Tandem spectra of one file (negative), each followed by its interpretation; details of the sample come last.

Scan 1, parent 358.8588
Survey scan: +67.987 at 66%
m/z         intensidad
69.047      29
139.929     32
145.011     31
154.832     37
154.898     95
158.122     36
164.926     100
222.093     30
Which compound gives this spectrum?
Reads as inorganic or metal-containing ion. A better scan would help confirm this. Eluted at 14.5 min. Energy setting: 35.

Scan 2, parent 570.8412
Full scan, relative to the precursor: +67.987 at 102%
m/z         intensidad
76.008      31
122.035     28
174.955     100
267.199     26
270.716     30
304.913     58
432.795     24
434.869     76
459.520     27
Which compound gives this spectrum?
Reads as inorganic or metal-containing ion. Eluted at 14.8 min. Energy setting: 35.

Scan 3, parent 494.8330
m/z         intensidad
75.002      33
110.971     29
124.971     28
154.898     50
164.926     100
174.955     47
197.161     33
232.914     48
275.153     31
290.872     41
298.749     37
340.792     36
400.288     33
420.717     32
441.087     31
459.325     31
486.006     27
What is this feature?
Reads as inorganic or metal-containing ion. The spectrum may be mixed. Eluted at 12.9 min. Energy setting: 35.

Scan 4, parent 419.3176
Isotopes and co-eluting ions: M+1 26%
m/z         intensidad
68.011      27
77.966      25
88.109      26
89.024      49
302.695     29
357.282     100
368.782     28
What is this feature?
Formula candidates: C26H43O4- (40% of fragment height). Eluted at 12.8 min. Energy setting: 35.

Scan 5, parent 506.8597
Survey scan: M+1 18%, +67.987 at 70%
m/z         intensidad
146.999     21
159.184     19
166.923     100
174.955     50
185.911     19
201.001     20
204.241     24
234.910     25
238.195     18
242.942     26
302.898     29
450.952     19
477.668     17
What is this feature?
Reads as inorganic or metal-containing ion. Eluted at 14.9 min. Energy setting: 35.

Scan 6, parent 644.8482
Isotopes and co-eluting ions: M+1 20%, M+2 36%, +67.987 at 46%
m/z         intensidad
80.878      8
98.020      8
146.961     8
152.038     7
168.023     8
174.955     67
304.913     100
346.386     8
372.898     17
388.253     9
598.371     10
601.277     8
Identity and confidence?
Reads as inorganic or metal-containing ion. Eluted at 15.0 min. Energy setting: 35.

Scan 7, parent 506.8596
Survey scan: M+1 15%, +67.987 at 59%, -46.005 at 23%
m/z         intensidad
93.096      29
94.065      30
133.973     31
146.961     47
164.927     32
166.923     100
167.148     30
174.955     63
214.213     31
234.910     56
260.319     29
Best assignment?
Reads as inorganic or metal-containing ion. Eluted at 12.8 min. Energy setting: 35.

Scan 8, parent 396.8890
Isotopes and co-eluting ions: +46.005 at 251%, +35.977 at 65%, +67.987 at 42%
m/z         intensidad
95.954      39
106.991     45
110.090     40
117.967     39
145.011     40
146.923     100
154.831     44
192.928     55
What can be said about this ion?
Reads as inorganic or metal-containing ion. Eluted at 14.9 min. Energy setting: 35.

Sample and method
Organism: Homo sapiens
Acquired on: Obitrap ID-X Tribrid
Method: HILIC, negative ESI, metabolomics
Time: 834 days post-mortem
Decomposition stage: Skeletonised
Clinical group: deceased body donor
Material: tibial bone
Study: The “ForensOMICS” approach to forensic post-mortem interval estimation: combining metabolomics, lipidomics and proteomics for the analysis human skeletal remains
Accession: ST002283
